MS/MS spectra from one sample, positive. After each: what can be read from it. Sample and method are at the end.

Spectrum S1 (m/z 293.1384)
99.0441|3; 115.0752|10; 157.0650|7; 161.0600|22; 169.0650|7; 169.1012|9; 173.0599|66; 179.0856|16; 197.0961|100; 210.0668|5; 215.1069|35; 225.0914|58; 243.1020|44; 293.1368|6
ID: Likely formula C16H20O5 ([M+H]+, ion C16H21O5+). RT 200 s.
Peak assignments: 293.1368: precursor; 243.1020: C15H15O3+ (loss of CH6O2); 225.0914: C15H13O2+ (loss of CH8O3); 215.1069: C14H15O2+ (loss of C2H6O3); 197.0961: C14H13O+ (loss of C2H8O4); 179.0856: C14H11+; 173.0599: C11H9O2+; 169.1012: C13H13+; 161.0600: C10H9O2+; 157.0650: C11H9O+; 115.0752: C6H11O2+

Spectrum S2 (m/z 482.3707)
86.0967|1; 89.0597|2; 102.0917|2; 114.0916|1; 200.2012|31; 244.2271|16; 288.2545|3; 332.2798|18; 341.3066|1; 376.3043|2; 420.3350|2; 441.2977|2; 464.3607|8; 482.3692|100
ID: Likely formula C24H51NO8 ([M+H]+, ion C24H52NO8+). RT 203 s.
Ranked candidates for C24H51NO8 [M+H]+: CCCCCCCCN(CCOCCOCCOCCO)CCOCCOCCOCCO (0.18); not listed (0.82)
Peak assignments: 482.3692: precursor; 464.3607: C24H50NO7+ (loss of H2O); 376.3043: C20H42NO5+; 341.3066: C21H41O3+; 332.2798: C18H38NO4+; 288.2545: C16H34NO3+; 244.2271: C14H30NO2+; 200.2012: C12H26NO+; 114.0916: C6H12NO+; 102.0917: C5H12NO+; 89.0597: C4H9O2+; 86.0967: C5H12N+

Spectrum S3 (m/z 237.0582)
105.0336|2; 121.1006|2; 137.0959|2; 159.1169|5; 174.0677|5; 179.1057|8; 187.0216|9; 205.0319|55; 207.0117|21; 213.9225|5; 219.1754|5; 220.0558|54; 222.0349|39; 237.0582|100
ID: Tentative composition C12H13O3S+. RT 205 s.
Peak assignments: 237.0582: precursor; 222.0349: C11H10O3S+•; 220.0558: C12H12O2S+•; 207.0117: C10H7O3S+ (loss of C2H6); 205.0319: C11H9O2S+ (loss of CH4O); 187.0216: C11H7OS+ (loss of CH6O2); 137.0959: C9H13O+ (loss of C3O2S)

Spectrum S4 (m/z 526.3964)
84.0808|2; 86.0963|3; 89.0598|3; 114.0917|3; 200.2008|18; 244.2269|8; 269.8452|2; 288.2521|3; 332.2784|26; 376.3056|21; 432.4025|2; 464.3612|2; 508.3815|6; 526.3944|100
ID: Ranked ion formulas (unconfirmed): C26H56NO9+, score 0.53. Under C26H56NO9+: assigned ions: 464.3612 C24H50NO7+, 376.3056 C20H42NO5+, 332.2784 C18H38NO4+, 288.2521 C16H34NO3+, 244.2269 C14H30NO2+, 200.2008 C12H26NO+, 89.0598 C4H9O2+. RT 206 s.

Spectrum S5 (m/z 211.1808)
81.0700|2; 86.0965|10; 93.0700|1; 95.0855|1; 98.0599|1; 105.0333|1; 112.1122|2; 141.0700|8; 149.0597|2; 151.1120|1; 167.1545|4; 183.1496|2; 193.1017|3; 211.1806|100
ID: Tentative composition C12H23N2O+. RT 207 s.
Peak assignments: 211.1806: precursor; 183.1496: C10H19N2O+ (loss of C2H4); 167.1545: C10H19N2+ (loss of C2H4O); 151.1120: C10H15O+ (loss of C2H8N2); 112.1122: C7H14N+ (loss of C5H9NO); 105.0333: C7H5O+; 98.0599: C5H8NO+; 95.0855: C7H11+; 93.0700: C7H9+; 86.0965: C5H12N+; 81.0700: C6H9+

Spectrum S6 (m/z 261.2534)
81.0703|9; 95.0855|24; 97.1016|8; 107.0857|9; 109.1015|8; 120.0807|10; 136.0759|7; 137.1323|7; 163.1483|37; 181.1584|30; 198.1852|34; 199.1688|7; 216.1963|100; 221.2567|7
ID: Tentative composition C14H33N2O2+. RT 208 s.
Peak assignments: 216.1963: C12H26NO2+ (loss of C2H7N); 198.1852: C12H24NO+ (loss of C2H9NO); 137.1323: C10H17+; 109.1015: C8H13+; 107.0857: C8H11+; 97.1016: C7H13+; 95.0855: C7H11+; 81.0703: C6H9+

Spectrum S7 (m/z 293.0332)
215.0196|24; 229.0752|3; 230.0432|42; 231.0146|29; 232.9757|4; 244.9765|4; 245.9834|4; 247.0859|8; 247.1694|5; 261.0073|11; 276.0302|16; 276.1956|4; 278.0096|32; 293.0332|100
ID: Losses from the precursor: CH4O to 261.0073. Ranked ion formulas (unconfirmed): C10H13O8S+, score 0.64. If right, neutral C10H12O8S, [M+H]+. Under C10H13O8S+: fragments: 261.0073 C9H9O7S+, 244.9765 C8H5O7S+, 232.9757 C7H5O7S+, 231.0146 C8H7O8+, 215.0196 C8H7O7+. RT 209 s.

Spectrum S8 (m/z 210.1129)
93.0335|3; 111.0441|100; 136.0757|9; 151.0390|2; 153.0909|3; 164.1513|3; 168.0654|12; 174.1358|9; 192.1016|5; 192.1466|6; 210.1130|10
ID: Likely Propoxur, CNC(=O)Oc1ccccc1OC(C)C (C11H15NO3, [M+H]+). Class: Benzene and substituted derivatives. RT 211 s.
Ranked candidates for C11H15NO3 [M+H]+: Propoxur, CNC(=O)Oc1ccccc1OC(C)C (0.80); not listed (0.20)
Peak assignments: 210.1130: precursor; 192.1016: C11H14NO2+ (loss of H2O); 168.0654: C8H10NO3+ (loss of C3H6); 136.0757: C8H10NO+ (loss of C3H6O2); 111.0441: C6H7O2+ (loss of C5H9NO)

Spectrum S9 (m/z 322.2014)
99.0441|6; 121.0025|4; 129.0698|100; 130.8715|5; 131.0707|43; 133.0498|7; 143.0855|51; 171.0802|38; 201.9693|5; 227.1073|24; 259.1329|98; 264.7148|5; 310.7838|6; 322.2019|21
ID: Likely formula C18H24O4 ([M+NH4]+, ion C18H28NO4+). RT 212 s.
Peak assignments: 322.2019: precursor; 259.1329: C16H19O3+ (loss of C2H9NO); 227.1073: C15H15O2+ (loss of C3H13NO2); 171.0802: C12H11O+; 143.0855: C11H11+; 133.0498: C5H9O4+; 131.0707: C6H11O3+; 129.0698: C10H9+; 99.0441: C5H7O2+

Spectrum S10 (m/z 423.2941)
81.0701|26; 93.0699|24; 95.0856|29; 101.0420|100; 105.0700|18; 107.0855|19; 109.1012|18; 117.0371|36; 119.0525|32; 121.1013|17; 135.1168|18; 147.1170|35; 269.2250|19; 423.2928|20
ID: Small ions: 147.1170 C11H15+, 135.1168 C10H15+, 121.1013 C9H13+, 109.1012 C8H13+, 107.0855 C8H11+, 105.0700 C8H9+, 95.0856 C7H11+, 93.0699 C7H9+, 81.0701 C6H9+. Ranked ion formulas (unconfirmed): C25H43O3S+, score 0.09. RT 212 s.

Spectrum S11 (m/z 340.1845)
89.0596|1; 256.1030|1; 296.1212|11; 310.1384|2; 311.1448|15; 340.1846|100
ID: The ion is C20H26N3S+. RT 221 s.
Ranked candidates for C20H26N3S [M]+: [7-(diethylamino)phenothiazin-3-ylidene]-diethylazanium, CCN(CC)c1ccc2nc3ccc(=[N+](CC)CC)cc-3sc2c1 (0.26); not listed (0.74)
Peak assignments: 340.1846: precursor; 311.1448: C18H21N3S+•; 310.1384: C18H20N3S+ (loss of C2H6); 296.1212: C17H18N3S+ (loss of C3H8)

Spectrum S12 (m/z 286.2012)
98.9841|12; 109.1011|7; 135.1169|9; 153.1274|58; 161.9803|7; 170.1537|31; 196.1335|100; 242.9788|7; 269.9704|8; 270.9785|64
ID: Tentative composition C15H28NO4+. RT 221 s.
Peak assignments: 196.1335: C11H18NO2+ (loss of C4H10O2); 170.1537: C10H20NO+; 153.1274: C10H17O+; 135.1169: C10H15+; 109.1011: C8H13+

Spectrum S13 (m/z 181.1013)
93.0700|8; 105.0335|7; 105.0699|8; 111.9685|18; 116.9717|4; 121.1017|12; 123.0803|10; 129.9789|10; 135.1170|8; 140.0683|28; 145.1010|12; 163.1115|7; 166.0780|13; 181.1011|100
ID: Tentative composition C14H13+. Possibly formed in the source. RT 229 s.

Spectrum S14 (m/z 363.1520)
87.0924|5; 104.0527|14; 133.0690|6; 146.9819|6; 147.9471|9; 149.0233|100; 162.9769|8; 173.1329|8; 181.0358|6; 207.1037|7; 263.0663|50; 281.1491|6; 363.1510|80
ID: Small ions: 173.1329 C13H17+, 87.0924 C4H11N2+. RT 231 s.

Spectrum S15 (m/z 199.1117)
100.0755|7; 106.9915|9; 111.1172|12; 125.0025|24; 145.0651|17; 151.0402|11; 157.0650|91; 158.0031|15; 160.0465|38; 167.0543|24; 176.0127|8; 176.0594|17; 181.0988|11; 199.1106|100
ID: Likely formula C14H14O ([M+H]+, ion C14H15O+). RT 233 s.

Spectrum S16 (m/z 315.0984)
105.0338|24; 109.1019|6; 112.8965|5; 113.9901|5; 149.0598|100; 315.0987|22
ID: Small ions: 109.1019 C8H13+. Ranked ion formulas (unconfirmed): C16H15N2O5+, score 0.33; C14H20O6P+, score 0.13. RT 233 s.

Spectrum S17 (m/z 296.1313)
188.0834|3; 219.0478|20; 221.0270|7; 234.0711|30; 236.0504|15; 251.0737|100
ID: Losses from the precursor: C2H7N to 251.0737. Ranked ion formulas (unconfirmed): C15H22NO3S+, score 0.80. If right, neutral C15H21NO3S, [M+H]+. Under C15H22NO3S+: fragments: 251.0737 C13H15O3S+, 219.0478 C12H11O2S+. RT 236 s.

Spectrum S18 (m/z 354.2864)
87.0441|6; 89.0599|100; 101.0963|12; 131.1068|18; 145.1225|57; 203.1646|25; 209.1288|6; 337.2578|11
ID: Small ions: 145.1225 C8H17O2+, 131.1068 C7H15O2+, 101.0963 C6H13O+, 89.0599 C4H9O2+, 87.0441 C4H7O2+. Often a marker: 89.0599 (polyethylene glycol unit); isomers are possible. RT 239 s.

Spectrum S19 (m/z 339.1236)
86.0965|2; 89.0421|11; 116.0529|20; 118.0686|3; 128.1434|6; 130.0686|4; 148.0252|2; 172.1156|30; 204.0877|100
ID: Small ions: 128.1434 C8H18N+. RT 243 s.

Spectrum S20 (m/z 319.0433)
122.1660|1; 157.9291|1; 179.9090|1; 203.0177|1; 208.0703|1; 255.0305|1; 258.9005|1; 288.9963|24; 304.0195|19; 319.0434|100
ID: Tentative composition C13H12NaO8+. RT 243 s.
Ranked candidates for C13H12O8 [M+Na]+: 4,5,8-trihydroxy-3,6,7-trimethoxynaphthalene-1,2-dione, COC1=C(O)c2c(O)c(OC)c(OC)c(O)c2C(=O)C1=O (0.20); not listed (0.80)
Peak assignments: 319.0434: precursor; 304.0195: C12H9NaO8+•; 288.9963: C11H6NaO8+ (loss of C2H6)

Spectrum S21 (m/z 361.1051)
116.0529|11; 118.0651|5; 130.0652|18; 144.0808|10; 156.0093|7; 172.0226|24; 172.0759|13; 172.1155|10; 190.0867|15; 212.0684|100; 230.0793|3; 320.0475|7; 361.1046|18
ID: Small ions: 144.0808 C10H10N+, 130.0652 C9H8N+. Often a marker: 130.0652 (indole methylene); isomers are possible. Ranked ion formulas (unconfirmed): C12H22N2NaO7S+, score 0.09. RT 243 s.

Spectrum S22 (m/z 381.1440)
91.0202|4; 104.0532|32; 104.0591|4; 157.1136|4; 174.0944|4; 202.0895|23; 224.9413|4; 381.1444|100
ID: The ion is C14H31KO7P+. Another ion of the same compound would help confirm this. RT 244 s.

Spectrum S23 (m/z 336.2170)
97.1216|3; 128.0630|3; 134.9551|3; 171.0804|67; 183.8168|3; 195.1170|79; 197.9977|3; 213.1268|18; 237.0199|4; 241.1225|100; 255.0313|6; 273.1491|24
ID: Tentative composition C19H30NO4+. RT 248 s.
Peak assignments: 273.1491: C17H21O3+ (loss of C2H9NO); 241.1225: C16H17O2+ (loss of C3H13NO2); 171.0804: C12H11O+

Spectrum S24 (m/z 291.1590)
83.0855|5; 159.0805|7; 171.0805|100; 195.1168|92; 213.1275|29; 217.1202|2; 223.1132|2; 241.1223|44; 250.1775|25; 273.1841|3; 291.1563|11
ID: Likely formula C17H22O4 ([M+H]+, ion C17H23O4+). RT 250 s.
Peak assignments: 291.1563: precursor; 241.1223: C16H17O2+ (loss of CH6O2); 213.1275: C15H17O+ (loss of C2H6O3); 195.1168: C15H15+ (loss of C2H8O4); 171.0805: C12H11O+; 159.0805: C11H11O+; 83.0855: C6H11+

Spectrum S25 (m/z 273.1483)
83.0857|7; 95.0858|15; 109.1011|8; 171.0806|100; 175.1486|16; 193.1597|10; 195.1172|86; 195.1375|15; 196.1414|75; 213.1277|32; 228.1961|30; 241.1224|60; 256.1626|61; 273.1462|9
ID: Tentative composition C17H21O3+. RT 251 s.
Ranked candidates for C17H20O3 [M+H]+: COC(=O)C=Cc1c(C)cc2c(c1C)C(=O)C(C)(C)C2 (0.06); COC(=O)C=Cc1c(C)cc2c(c1C)CC(C)(C)C2=O (0.05); not listed (0.89)
Peak assignments: 273.1462: precursor; 241.1224: C16H17O2+ (loss of CH4O); 213.1277: C15H17O+ (loss of C2H4O2); 195.1172: C15H15+ (loss of C2H6O3); 175.1486: C13H19+ (loss of C4H2O3); 171.0806: C12H11O+; 109.1011: C8H13+; 95.0858: C7H11+; 83.0857: C6H11+

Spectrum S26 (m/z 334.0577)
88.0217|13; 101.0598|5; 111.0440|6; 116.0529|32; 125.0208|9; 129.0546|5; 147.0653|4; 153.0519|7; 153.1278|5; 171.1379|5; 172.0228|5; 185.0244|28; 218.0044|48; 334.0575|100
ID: Small ions: 101.0598 C5H9O2+. RT 253 s.

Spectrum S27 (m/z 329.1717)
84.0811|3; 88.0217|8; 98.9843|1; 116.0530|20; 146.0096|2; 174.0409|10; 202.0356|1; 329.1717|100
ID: Small ions: 84.0811 C5H10N+. Often a marker: 84.0811 (lysine or pipecolate immonium); isomers are possible. Ranked ion formulas (unconfirmed): C16H29N2OS2+, score 0.24. RT 256 s.

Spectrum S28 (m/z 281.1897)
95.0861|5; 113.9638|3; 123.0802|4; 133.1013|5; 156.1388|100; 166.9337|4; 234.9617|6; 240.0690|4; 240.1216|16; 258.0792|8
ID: Small ions: 133.1013 C10H13+. Ranked ion formulas (unconfirmed): C12H29N2O3S+, score 0.37. RT 260 s.

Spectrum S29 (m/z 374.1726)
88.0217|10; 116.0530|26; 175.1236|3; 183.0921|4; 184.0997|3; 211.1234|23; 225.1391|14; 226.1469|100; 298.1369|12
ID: Ranked ion formulas (unconfirmed): C20H28N3S2+, score 0.36. RT 260 s.

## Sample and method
Source: Amycolatopsis
Mass spectrometer: Q-Exactive
Study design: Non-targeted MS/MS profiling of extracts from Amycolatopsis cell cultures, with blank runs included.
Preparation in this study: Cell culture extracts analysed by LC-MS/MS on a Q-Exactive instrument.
Sample: method: Q-Exactive LC-MS/MS; material: cell culture extract
Dataset: Amycolatopsis Extracts
